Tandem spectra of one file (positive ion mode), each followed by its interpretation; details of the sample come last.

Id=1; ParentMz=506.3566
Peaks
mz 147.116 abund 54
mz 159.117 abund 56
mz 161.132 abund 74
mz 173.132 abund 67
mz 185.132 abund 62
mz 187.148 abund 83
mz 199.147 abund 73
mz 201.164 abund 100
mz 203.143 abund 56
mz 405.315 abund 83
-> Small ions: 173.132 C13H17+, 161.132 C12H17+, 159.117 C12H15+, 147.116 C11H15+. Formula: undetermined. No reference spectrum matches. RT = 5.7 min

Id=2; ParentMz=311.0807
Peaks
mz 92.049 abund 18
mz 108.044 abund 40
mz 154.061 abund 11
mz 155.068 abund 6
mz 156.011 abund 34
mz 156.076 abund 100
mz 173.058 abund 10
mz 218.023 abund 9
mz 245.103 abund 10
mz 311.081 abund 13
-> Likely Sulfadimethoxine, COc1cc(NS(=O)(=O)c2ccc(N)cc2)nc(OC)n1 (C12H14N4O4S, [M+H]+). Likely class: Benzene and substituted derivatives. (p = 0.79). RT = 4.4 min.
Assigned peaks: m/z 92.049 C6H6N+ (piece *c1ccc(N)cc1) | m/z 108.044 C6H6NO+ | m/z 154.061 C6H8N3O2+ (piece *Nc1cc(OC)nc(OC)n1) | m/z 156.011 C6H6NO2S+ (piece *S(=O)(=O)c1ccc(N)cc1) | m/z 156.076 C6H10N3O2+ (piece *Nc1cc(OC)nc(OC)n1) | m/z 173.058 C9H7N3O+• | m/z 218.023 C6H8N3O4S+ (piece *S(=O)(=O)Nc1cc(OC)nc(OC)n1) | m/z 245.103 C12H13N4O2+ (loss of H2O2S) | m/z 311.081 C12H15N4O4S+ (precursor)
Chance of each structure for C12H14N4O4S [M+H]+: Sulfadimethoxine, COc1cc(NS(=O)(=O)c2ccc(N)cc2)nc(OC)n1: 0.79 | sulphamoprine, COc1cc(OC)nc(NS(=O)(=O)c2ccc(N)cc2)n1: 0.09 | Sulfadoxine, COc1ncnc(NS(=O)(=O)c2ccc(N)cc2)c1OC: 0.05 | none of these: 0.07

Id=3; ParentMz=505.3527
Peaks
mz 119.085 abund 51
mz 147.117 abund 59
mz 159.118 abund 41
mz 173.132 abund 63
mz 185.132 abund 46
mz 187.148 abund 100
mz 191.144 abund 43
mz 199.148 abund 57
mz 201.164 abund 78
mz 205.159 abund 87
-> Tentatively Arjungenin, CC1(C)CCC2(C(=O)O)CCC3(C)C(=CCC4C5(C)CC(O)C(O)C(C)(CO)C5CCC43C)C2C1O or a related isomer (C30H48O6, [M+H]+). Likely class: Prenol lipids. (p = 0.57). RT = 4.4 min.
Assigned peaks: m/z 119.085 C9H11+ | m/z 147.117 C11H15+ | m/z 173.132 C13H17+ | m/z 185.132 C14H17+ | m/z 187.148 C14H19+ | m/z 199.148 C15H19+ | m/z 201.164 C15H21+ | m/z 205.159 C14H21O+
Chance of each structure for C30H48O6 [M+H]+: Myrianthic acid, CC1CCC2(C(=O)O)CCC3(C)C(=CCC4C5(C)CC(O)C(O)C(C)(CO)C5CCC43C)C2C1(C)O: 0.15 | Arjungenin, CC1(C)CCC2(C(=O)O)CCC3(C)C(=CCC4C5(C)CC(O)C(O)C(C)(CO)C5CCC43C)C2C1O: 0.10 | 1,2,3,19-Tetrahydroxyurs-12-en-28-oic acid, CC1CCC2(C(=O)O)CCC3(C)C(=CCC4C5(C)C(O)C(O)C(O)C(C)(C)C5CCC43C)C2C1(C)O: 0.04 | none of these: 0.71

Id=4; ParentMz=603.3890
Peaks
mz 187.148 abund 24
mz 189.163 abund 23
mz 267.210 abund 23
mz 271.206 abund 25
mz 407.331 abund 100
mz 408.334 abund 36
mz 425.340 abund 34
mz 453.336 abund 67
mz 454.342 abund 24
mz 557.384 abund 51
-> Likely formula C35H54O8 ([M+H]+, ion C35H55O8+). (p = 0.78). RT = 4.7 min.
Assigned peaks: m/z 187.148 C14H19+ | m/z 189.163 C14H21+ | m/z 267.210 C20H27+ | m/z 407.331 C29H43O+ | m/z 425.340 C29H45O2+ | m/z 453.336 C30H45O3+ | m/z 557.384 C34H53O6+ (loss of CH2O2)

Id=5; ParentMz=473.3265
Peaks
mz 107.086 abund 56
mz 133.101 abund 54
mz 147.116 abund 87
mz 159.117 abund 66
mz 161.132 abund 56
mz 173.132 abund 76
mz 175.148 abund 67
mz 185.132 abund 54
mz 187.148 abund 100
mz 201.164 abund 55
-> Likely formula C29H44O5 ([M+H]+, ion C29H45O5+). (p = 0.82). RT = 4.7 min.
Assigned peaks: m/z 107.086 C8H11+ | m/z 133.101 C10H13+ | m/z 147.116 C11H15+ | m/z 159.117 C12H15+ | m/z 161.132 C12H17+ | m/z 173.132 C13H17+ | m/z 175.148 C13H19+ | m/z 185.132 C14H17+ | m/z 187.148 C14H19+

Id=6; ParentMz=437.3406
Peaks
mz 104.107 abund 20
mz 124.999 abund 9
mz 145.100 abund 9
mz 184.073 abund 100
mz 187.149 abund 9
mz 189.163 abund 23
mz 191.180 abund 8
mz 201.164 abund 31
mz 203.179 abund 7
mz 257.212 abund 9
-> Small ions: 104.107 C5H14NO+. Formula: undetermined. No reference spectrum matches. RT = 5.8 min

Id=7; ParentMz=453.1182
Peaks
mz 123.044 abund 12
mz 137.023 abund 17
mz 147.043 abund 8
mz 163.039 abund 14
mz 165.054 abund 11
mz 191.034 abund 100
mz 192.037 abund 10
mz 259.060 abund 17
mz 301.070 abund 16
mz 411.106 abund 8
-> [M+H]+ of C24H20O9; best candidate, uncertain: Cinchonain-Ib, O=C1CC(c2ccc(O)c(O)c2)c2c(cc(O)c3c2OC(c2ccc(O)c(O)c2)C(O)C3)O1. Likely class: Flavonoids. (p = 0.67). RT = 4.3 min.
Assigned peaks: m/z 137.023 C7H5O3+ | m/z 147.043 C9H7O2+ | m/z 163.039 C9H7O3+ | m/z 165.054 C9H9O3+ | m/z 191.034 C10H7O4+ | m/z 259.060 C14H11O5+ | m/z 301.070 C16H13O6+ | m/z 411.106 C22H19O8+ (loss of C2H2O)
Chance of each structure for C24H20O9 [M+H]+: Cinchonain-Ib, O=C1CC(c2ccc(O)c(O)c2)c2c(cc(O)c3c2OC(c2ccc(O)c(O)c2)C(O)C3)O1: 0.67 | cinchonain Id, O=C1CC(c2ccc(O)c(O)c2)c2c(O)cc3c(c2O1)CC(O)C(c1ccc(O)c(O)c1)O3: 0.05 | O=C1CC(c2ccc(O)c(O)c2)c2c(cc3c(c2O)CC(O)C(c2ccc(O)c(O)c2)O3)O1: 0.04 | none of these: 0.24

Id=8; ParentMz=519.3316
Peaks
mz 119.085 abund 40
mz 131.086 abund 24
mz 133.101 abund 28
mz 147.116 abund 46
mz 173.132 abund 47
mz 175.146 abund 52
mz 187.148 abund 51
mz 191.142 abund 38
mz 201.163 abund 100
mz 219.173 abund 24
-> [M+H]+ of C30H46O7; probably CC1(C)CCC2(C(=O)O)CCC3(C)C(=CCC4C5(C)CC(O)C(O)C(C)(C(=O)O)C5CCC43C)C2C1O or a near isomer. Likely class: Prenol lipids. (p = 0.70). RT = 5.6 min.
Assigned peaks: m/z 119.085 C9H11+ | m/z 133.101 C10H13+ | m/z 147.116 C11H15+ | m/z 173.132 C13H17+ | m/z 187.148 C14H19+ | m/z 191.142 C13H19O+ | m/z 201.163 C15H21+ | m/z 219.173 C15H23O+

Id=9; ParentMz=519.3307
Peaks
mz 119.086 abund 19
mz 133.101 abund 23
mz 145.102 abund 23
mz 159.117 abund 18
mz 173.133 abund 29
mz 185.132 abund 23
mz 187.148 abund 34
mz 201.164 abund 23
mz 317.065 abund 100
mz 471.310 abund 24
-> Likely formula C30H46O7 ([M+H]+, ion C30H47O7+). (p = 0.89). RT = 4.4 min.
Assigned peaks: m/z 119.086 C9H11+ | m/z 133.101 C10H13+ | m/z 145.102 C11H13+ | m/z 159.117 C12H15+ | m/z 173.133 C13H17+ | m/z 185.132 C14H17+ | m/z 187.148 C14H19+ | m/z 201.164 C15H21+ | m/z 471.310 C29H43O5+ (loss of CH4O2)

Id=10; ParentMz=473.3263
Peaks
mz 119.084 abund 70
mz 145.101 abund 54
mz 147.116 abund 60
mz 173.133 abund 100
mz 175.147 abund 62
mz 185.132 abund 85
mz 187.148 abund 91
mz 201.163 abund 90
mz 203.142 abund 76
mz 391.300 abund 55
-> Likely formula C29H44O5 ([M+H]+, ion C29H45O5+). (p = 0.80). RT = 4.7 min.
Assigned peaks: m/z 119.084 C9H11+ | m/z 145.101 C11H13+ | m/z 147.116 C11H15+ | m/z 173.133 C13H17+ | m/z 175.147 C13H19+ | m/z 185.132 C14H17+ | m/z 187.148 C14H19+ | m/z 201.163 C15H21+ | m/z 203.142 C14H19O+ | m/z 391.300 C28H39O+ (loss of CH6O4)

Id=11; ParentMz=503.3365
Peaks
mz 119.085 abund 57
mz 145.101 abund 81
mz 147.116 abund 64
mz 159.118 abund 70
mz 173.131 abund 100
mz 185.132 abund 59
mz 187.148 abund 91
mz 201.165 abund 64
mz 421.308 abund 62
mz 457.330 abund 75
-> Likely formula C30H46O6 ([M+H]+, ion C30H47O6+). (p = 0.85). RT = 4.7 min.
Assigned peaks: m/z 119.085 C9H11+ | m/z 145.101 C11H13+ | m/z 147.116 C11H15+ | m/z 173.131 C13H17+ | m/z 185.132 C14H17+ | m/z 187.148 C14H19+ | m/z 421.308 C29H41O2+ (loss of CH6O4) | m/z 457.330 C29H45O4+ (loss of CH2O2)

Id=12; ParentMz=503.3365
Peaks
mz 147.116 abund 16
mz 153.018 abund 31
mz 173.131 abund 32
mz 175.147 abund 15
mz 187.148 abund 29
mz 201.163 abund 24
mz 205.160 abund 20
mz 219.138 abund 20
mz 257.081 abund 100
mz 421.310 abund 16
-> Likely formula C30H46O6 ([M+H]+, ion C30H47O6+). (p = 0.77). RT = 4.9 min.
Assigned peaks: m/z 147.116 C11H15+ | m/z 153.018 C7H5O4+ | m/z 173.131 C13H17+ | m/z 175.147 C13H19+ | m/z 187.148 C14H19+ | m/z 201.163 C15H21+ | m/z 219.138 C14H19O2+ | m/z 257.081 C15H13O4+ | m/z 421.310 C29H41O2+ (loss of CH6O4)

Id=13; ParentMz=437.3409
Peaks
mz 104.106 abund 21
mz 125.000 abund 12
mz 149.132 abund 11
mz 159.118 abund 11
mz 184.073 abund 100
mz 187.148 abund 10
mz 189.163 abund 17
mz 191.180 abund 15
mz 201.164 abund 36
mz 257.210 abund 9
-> Small ions: 149.132 C11H17+, 104.106 C5H14NO+. Formula: undetermined. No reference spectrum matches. RT = 5.8 min

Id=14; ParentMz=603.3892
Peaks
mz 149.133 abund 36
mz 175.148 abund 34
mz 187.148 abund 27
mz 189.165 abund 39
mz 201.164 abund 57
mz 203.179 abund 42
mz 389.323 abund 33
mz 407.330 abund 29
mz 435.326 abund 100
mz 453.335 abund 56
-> Likely formula C35H54O8 ([M+H]+, ion C35H55O8+). (p = 0.82). RT = 5.6 min.
Assigned peaks: m/z 149.133 C11H17+ | m/z 175.148 C13H19+ | m/z 187.148 C14H19+ | m/z 201.164 C15H21+ | m/z 203.179 C15H23+ | m/z 407.330 C29H43O+ | m/z 435.326 C30H43O2+ | m/z 453.335 C30H45O3+

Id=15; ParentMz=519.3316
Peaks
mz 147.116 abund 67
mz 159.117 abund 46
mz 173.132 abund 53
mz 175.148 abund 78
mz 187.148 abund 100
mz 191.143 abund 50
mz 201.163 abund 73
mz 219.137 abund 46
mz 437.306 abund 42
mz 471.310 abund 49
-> Tentatively CC1(C)CCC2(C(=O)O)CCC3(C)C(=CCC4C5(C)CC(O)C(O)C(C)(C(=O)O)C5CCC43C)C2C1O or a related isomer (C30H46O7, [M+H]+). Likely class: Prenol lipids. (p = 0.69). RT = 5.0 min.
Assigned peaks: m/z 147.116 C11H15+ | m/z 159.117 C12H15+ | m/z 173.132 C13H17+ | m/z 175.148 C13H19+ | m/z 187.148 C14H19+ | m/z 191.143 C13H19O+ | m/z 201.163 C15H21+ | m/z 219.137 C14H19O2+ | m/z 471.310 C29H43O5+ (loss of CH4O2)

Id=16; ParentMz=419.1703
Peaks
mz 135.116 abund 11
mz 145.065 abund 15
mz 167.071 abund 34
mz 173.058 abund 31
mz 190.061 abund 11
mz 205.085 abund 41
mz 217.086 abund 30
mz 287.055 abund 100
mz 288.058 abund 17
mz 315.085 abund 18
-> [M+H]+ of C22H26O8; best candidate, uncertain: syringaresinol, COc1cc(C2OCC3C(c4cc(OC)c(O)c(OC)c4)OCC23)cc(OC)c1O. Likely class: Furanoid lignans. (p = 0.61). RT = 4.2 min.
Assigned peaks: m/z 135.116 C10H15+ | m/z 145.065 C10H9O+ | m/z 167.071 C9H11O3+ | m/z 205.085 C12H13O3+ | m/z 217.086 C13H13O3+ | m/z 287.055 C15H11O6+ | m/z 315.085 C17H15O6+
Chance of each structure for C22H26O8 [M+H]+: syringaresinol, COc1cc(C2OCC3C(c4cc(OC)c(O)c(OC)c4)OCC23)cc(OC)c1O: 0.61 | COc1cc(O)cc(OC)c1C1OCC2C(c3c(OC)cc(O)cc3OC)OCC12: 0.03 | COc1cc(C2OCC3C(c4cc(CO)c(O)c(CO)c4)OCC23)cc(OC)c1O: 0.03 | none of these: 0.33

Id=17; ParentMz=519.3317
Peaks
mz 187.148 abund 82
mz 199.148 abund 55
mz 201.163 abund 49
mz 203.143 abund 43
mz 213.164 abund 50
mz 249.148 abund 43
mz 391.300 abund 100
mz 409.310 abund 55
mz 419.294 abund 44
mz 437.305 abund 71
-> Tentatively CC1(C)CCC2(C(=O)O)CCC3(C)C(=CCC4C5(C)CC(O)C(O)C(C)(C(=O)O)C5CCC43C)C2C1O or a related isomer (C30H46O7, [M+H]+). Likely class: Prenol lipids. (p = 0.68). RT = 5.7 min.
Assigned peaks: m/z 187.148 C14H19+ | m/z 199.148 C15H19+ | m/z 201.163 C15H21+ | m/z 203.143 C14H19O+ | m/z 213.164 C16H21+ | m/z 249.148 C15H21O3+ | m/z 391.300 C28H39O+ | m/z 409.310 C28H41O2+ | m/z 419.294 C29H39O2+ | m/z 437.305 C29H41O3+ (loss of CH6O4)
Chance of each structure for C30H46O7 [M+H]+: CC1(C)CCC2(C(=O)O)CCC3(C)C(=CCC4C5(C)CC(O)C(O)C(C)(C(=O)O)C5CCC43C)C2C1O: 0.06 | Corosin, CC1CCC2(C(=O)O)CCC3(C)C(=CCC4C5(C)CC(O)C(O)C(C)(C(=O)O)C5CCC43C)C2C1(C)O: 0.04 | none of these: 0.90

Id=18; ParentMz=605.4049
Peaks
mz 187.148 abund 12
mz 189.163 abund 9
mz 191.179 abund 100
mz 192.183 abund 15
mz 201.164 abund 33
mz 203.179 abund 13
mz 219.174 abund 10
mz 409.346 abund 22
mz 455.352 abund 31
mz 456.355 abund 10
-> [M+H]+ of C35H56O8; probably ziyuglycoside II, CC1CCC2(C(=O)O)CCC3(C)C(=CCC4C5(C)CCC(OC6OCC(O)C(O)C6O)C(C)(C)C5CCC43C)C2C1(C)O or a near isomer. Likely class: Prenol lipids. (p = 0.80). RT = 5.2 min.
Assigned peaks: m/z 187.148 C14H19+ | m/z 189.163 C14H21+ | m/z 191.179 C14H23+ | m/z 201.164 C15H21+ | m/z 203.179 C15H23+ | m/z 219.174 C15H23O+ | m/z 409.346 C29H45O+ | m/z 455.352 C30H47O3+
Chance of each structure for C35H56O8 [M+H]+: ziyuglycoside II, CC1CCC2(C(=O)O)CCC3(C)C(=CCC4C5(C)CCC(OC6OCC(O)C(O)C6O)C(C)(C)C5CCC43C)C2C1(C)O: 0.09 | CC1(C)CCC2(C(=O)O)CCC3(C)C(=CCC4C5(C)CCC(OC6OCC(O)C(O)C6O)C(C)(C)C5CCC43C)C2C1O: 0.07 | none of these: 0.84

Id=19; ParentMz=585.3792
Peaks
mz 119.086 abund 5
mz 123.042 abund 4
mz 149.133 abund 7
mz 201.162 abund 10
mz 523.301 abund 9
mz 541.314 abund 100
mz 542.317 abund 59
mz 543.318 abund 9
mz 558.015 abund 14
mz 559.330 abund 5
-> The ion is C35H53O7+. A better scan would help confirm this. (p = 0.92). RT = 5.6 min.
Assigned peaks: m/z 119.086 C9H11+ | m/z 149.133 C11H17+ | m/z 541.314 C32H45O7+ (loss of C3H8)

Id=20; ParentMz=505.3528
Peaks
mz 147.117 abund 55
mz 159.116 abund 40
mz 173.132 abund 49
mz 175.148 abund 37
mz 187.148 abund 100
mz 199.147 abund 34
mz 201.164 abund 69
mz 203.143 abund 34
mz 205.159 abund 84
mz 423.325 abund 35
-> Tentatively Arjungenin, CC1(C)CCC2(C(=O)O)CCC3(C)C(=CCC4C5(C)CC(O)C(O)C(C)(CO)C5CCC43C)C2C1O or a related isomer (C30H48O6, [M+H]+). Likely class: Prenol lipids. (p = 0.58). RT = 4.4 min.
Assigned peaks: m/z 147.117 C11H15+ | m/z 159.116 C12H15+ | m/z 173.132 C13H17+ | m/z 175.148 C13H19+ | m/z 187.148 C14H19+ | m/z 199.147 C15H19+ | m/z 201.164 C15H21+ | m/z 203.143 C14H19O+ | m/z 205.159 C14H21O+ | m/z 423.325 C29H43O2+ (loss of CH6O4)
Chance of each structure for C30H48O6 [M+H]+: Myrianthic acid, CC1CCC2(C(=O)O)CCC3(C)C(=CCC4C5(C)CC(O)C(O)C(C)(CO)C5CCC43C)C2C1(C)O: 0.15 | Arjungenin, CC1(C)CCC2(C(=O)O)CCC3(C)C(=CCC4C5(C)CC(O)C(O)C(C)(CO)C5CCC43C)C2C1O: 0.10 | 1,2,3,19-Tetrahydroxyurs-12-en-28-oic acid, CC1CCC2(C(=O)O)CCC3(C)C(=CCC4C5(C)C(O)C(O)C(O)C(C)(C)C5CCC43C)C2C1(C)O: 0.04 | none of these: 0.71

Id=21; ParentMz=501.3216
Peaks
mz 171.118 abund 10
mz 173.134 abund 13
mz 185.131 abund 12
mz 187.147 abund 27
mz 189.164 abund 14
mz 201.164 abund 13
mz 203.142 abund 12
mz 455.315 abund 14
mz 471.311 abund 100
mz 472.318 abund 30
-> Likely formula C30H44O6 ([M+H]+, ion C30H45O6+). (p = 0.79). RT = 5.3 min.
Assigned peaks: m/z 187.147 C14H19+ | m/z 189.164 C14H21+ | m/z 201.164 C15H21+ | m/z 203.142 C14H19O+ | m/z 455.315 C29H43O4+ (loss of CH2O2) | m/z 471.311 C29H43O5+ (loss of CH2O) | m/z 472.318 C29H44O5+•

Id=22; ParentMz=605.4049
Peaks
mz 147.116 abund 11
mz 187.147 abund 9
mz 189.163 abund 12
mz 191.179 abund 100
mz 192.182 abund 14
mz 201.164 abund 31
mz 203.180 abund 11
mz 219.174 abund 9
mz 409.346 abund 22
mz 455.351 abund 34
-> [M+H]+ of C35H56O8; probably ziyuglycoside II, CC1CCC2(C(=O)O)CCC3(C)C(=CCC4C5(C)CCC(OC6OCC(O)C(O)C6O)C(C)(C)C5CCC43C)C2C1(C)O or a near isomer. Likely class: Prenol lipids. (p = 0.80). RT = 6.2 min.
Assigned peaks: m/z 147.116 C11H15+ | m/z 187.147 C14H19+ | m/z 189.163 C14H21+ | m/z 191.179 C14H23+ | m/z 201.164 C15H21+ | m/z 203.180 C15H23+ | m/z 219.174 C15H23O+ | m/z 409.346 C29H45O+ | m/z 455.351 C30H47O3+
Chance of each structure for C35H56O8 [M+H]+: ziyuglycoside II, CC1CCC2(C(=O)O)CCC3(C)C(=CCC4C5(C)CCC(OC6OCC(O)C(O)C6O)C(C)(C)C5CCC43C)C2C1(C)O: 0.09 | CC1(C)CCC2(C(=O)O)CCC3(C)C(=CCC4C5(C)CCC(OC6OCC(O)C(O)C6O)C(C)(C)C5CCC43C)C2C1O: 0.07 | none of these: 0.84

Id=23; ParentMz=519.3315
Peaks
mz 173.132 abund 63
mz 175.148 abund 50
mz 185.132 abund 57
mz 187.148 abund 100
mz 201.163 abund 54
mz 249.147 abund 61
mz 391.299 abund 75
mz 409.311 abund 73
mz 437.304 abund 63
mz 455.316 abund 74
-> Tentatively CC1(C)CCC2(C(=O)O)CCC3(C)C(=CCC4C5(C)CC(O)C(O)C(C)(C(=O)O)C5CCC43C)C2C1O or a related isomer (C30H46O7, [M+H]+). Likely class: Prenol lipids. (p = 0.67). RT = 4.7 min.
Assigned peaks: m/z 173.132 C13H17+ | m/z 175.148 C13H19+ | m/z 185.132 C14H17+ | m/z 187.148 C14H19+ | m/z 201.163 C15H21+ | m/z 249.147 C15H21O3+ | m/z 391.299 C28H39O+ | m/z 437.304 C29H41O3+ (loss of CH6O4) | m/z 455.316 C29H43O4+ (loss of CH2O2 + H2O)
Chance of each structure for C30H46O7 [M+H]+: CC1(C)CCC2(C(=O)O)CCC3(C)C(=CCC4C5(C)CC(O)C(O)C(C)(C(=O)O)C5CCC43C)C2C1O: 0.06 | Corosin, CC1CCC2(C(=O)O)CCC3(C)C(=CCC4C5(C)CC(O)C(O)C(C)(C(=O)O)C5CCC43C)C2C1(C)O: 0.04 | none of these: 0.90

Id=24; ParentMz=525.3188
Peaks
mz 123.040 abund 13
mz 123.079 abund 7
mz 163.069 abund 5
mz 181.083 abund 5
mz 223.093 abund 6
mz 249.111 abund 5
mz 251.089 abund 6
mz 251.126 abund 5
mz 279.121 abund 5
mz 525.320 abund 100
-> Best ion formula, uncertain: C30H46NaO6+. (p = 0.69). RT = 5.9 min.
Assigned peaks: m/z 123.079 C8H11O+ | m/z 181.083 C8H14NaO3+ | m/z 223.093 C10H16NaO4+ | m/z 251.089 C11H16NaO5+ | m/z 279.121 C15H19O5+ | m/z 525.320 C30H46NaO6+ (precursor)

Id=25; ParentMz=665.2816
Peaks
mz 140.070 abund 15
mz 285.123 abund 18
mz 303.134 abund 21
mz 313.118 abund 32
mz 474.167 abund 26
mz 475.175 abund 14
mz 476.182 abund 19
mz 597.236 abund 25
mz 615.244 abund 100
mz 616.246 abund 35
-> Best ion formula, uncertain: C34H41N4O10+. (p = 0.55). RT = 4.4 min.
Assigned peaks: m/z 140.070 C7H10NO2+ | m/z 285.123 C16H17N2O3+ | m/z 303.134 C16H19N2O4+ | m/z 313.118 C17H17N2O4+ | m/z 474.167 C31H24NO4+ | m/z 475.175 C28H27O7+ | m/z 476.182 C26H26N3O6+ | m/z 615.244 C33H35N4O8+ (loss of CH6O2)

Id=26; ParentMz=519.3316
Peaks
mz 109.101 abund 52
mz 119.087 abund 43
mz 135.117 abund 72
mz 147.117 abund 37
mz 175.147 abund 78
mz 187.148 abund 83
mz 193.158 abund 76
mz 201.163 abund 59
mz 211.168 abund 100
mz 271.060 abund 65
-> Best ion formula, uncertain: C30H47O7+. (p = 0.86). RT = 4.4 min.
Assigned peaks: m/z 109.101 C8H13+ | m/z 135.117 C10H15+ | m/z 147.117 C11H15+ | m/z 175.147 C13H19+ | m/z 187.148 C14H19+ | m/z 193.158 C13H21O+ | m/z 201.163 C15H21+ | m/z 211.168 C13H23O2+ | m/z 271.060 C15H11O5+

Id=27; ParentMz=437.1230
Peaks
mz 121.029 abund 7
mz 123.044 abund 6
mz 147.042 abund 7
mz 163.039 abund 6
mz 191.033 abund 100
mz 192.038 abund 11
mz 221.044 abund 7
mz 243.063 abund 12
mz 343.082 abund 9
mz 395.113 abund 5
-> Best ion formula, uncertain: C24H21O8+. This spectrum alone may not be enough to confirm it. (p = 0.58). RT = 4.5 min.
Assigned peaks: m/z 121.029 C7H5O2+ | m/z 163.039 C9H7O3+ | m/z 191.033 C10H7O4+ | m/z 221.044 C11H9O5+ | m/z 395.113 C22H19O7+ (loss of C2H2O)

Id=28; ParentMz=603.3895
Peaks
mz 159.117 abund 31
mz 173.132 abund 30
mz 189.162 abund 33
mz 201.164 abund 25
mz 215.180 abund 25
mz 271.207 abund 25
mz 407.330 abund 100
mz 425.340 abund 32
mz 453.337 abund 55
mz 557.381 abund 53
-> Likely formula C35H54O8 ([M+H]+, ion C35H55O8+). (p = 0.77). RT = 5.0 min.
Assigned peaks: m/z 159.117 C12H15+ | m/z 173.132 C13H17+ | m/z 189.162 C14H21+ | m/z 201.164 C15H21+ | m/z 215.180 C16H23+ | m/z 407.330 C29H43O+ | m/z 425.340 C29H45O2+ | m/z 453.337 C30H45O3+ | m/z 557.381 C34H53O6+ (loss of CH2O2)

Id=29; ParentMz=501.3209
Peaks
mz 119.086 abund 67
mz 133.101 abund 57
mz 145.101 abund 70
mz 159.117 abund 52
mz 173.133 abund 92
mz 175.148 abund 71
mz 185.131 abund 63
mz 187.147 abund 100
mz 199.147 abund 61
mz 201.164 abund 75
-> Likely formula C30H44O6 ([M+H]+, ion C30H45O6+). Likely class: Prenol lipids. (p = 0.85). RT = 4.5 min.
Assigned peaks: m/z 119.086 C9H11+ | m/z 133.101 C10H13+ | m/z 145.101 C11H13+ | m/z 159.117 C12H15+ | m/z 173.133 C13H17+ | m/z 175.148 C13H19+ | m/z 185.131 C14H17+ | m/z 187.147 C14H19+ | m/z 199.147 C15H19+ | m/z 201.164 C15H21+

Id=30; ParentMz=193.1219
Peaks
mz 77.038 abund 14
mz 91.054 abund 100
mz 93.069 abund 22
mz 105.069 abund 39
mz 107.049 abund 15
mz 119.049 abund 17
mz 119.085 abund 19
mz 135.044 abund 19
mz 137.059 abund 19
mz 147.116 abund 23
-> [M+H]+ of C12H16O2; best candidate, uncertain: Senkyunolide A, CCCCC1OC(=O)C2=C1CCC=C2. (p = 0.57). RT = 5.8 min.
Assigned peaks: m/z 77.038 C6H5+ | m/z 91.054 C7H7+ | m/z 93.069 C7H9+ | m/z 105.069 C8H9+ (loss of C4H8O2) | m/z 107.049 C7H7O+ (loss of C5H10O) | m/z 119.049 C8H7O+ (loss of C4H10O) | m/z 119.085 C9H11+ (loss of C3H6O2) | m/z 135.044 C8H7O2+ (loss of C4H10) | m/z 137.059 C8H9O2+ (loss of C4H8) | m/z 147.116 C11H15+ (loss of CH2O2)
Chance of each structure for C12H16O2 [M+H]+: Senkyunolide A, CCCCC1OC(=O)C2=C1CCC=C2: 0.57 | 3-butan-2-yl-4,5-dihydro-3H-2-benzofuran-1-one, CCC(C)C1OC(=O)C2=C1CCC=C2: 0.05 | none of these: 0.38

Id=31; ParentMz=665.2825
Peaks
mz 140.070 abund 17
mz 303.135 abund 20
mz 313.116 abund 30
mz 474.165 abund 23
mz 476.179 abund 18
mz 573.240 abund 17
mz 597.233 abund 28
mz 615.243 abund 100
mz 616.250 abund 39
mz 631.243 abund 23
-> Small ions: 140.070 C7H10NO2+. Formula: undetermined. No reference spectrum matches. RT = 4.5 min

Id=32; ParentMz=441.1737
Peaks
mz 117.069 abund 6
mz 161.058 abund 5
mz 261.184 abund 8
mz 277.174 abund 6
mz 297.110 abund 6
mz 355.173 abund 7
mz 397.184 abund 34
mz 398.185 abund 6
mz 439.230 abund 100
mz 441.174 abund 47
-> Best ion formula, uncertain: C19H30NaO10+. RT = 4.3 min

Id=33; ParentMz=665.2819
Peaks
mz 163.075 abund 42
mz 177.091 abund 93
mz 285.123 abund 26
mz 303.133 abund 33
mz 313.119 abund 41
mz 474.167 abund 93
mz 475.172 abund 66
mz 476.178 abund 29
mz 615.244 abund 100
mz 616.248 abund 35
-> Likely formula C34H40N4O10 ([M+H]+, ion C34H41N4O10+). Likely class: Tetrapyrroles and derivatives. (p = 0.90). RT = 4.2 min.
Assigned peaks: m/z 163.075 C10H11O2+ | m/z 177.091 C11H13O2+ | m/z 285.123 C16H17N2O3+ | m/z 303.133 C16H19N2O4+ | m/z 313.119 C17H17N2O4+ | m/z 615.244 C33H35N4O8+ (loss of CH6O2)

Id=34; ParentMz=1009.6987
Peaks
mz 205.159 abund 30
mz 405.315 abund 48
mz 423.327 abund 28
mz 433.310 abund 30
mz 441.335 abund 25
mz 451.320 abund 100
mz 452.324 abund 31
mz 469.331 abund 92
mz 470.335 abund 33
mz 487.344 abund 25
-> Formula: undetermined. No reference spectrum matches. RT = 5.4 min

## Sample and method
Organism listed for the study: Homo sapiens
Instrument: maXis
Study design: A foodomics reference dataset profiling metabolites of many foods, beverages, feces and plasma by untargeted LC-MS/MS. Each run is a different food item, so there is no designed comparison between conditions.
Run details: material: blackberries; extract: ethanol; method: C18 RP-UHPLC, positive polarity, Bruker maXis Impact
Data set: CIAO C18-LC-MS/MS Positive Polarity
Accession: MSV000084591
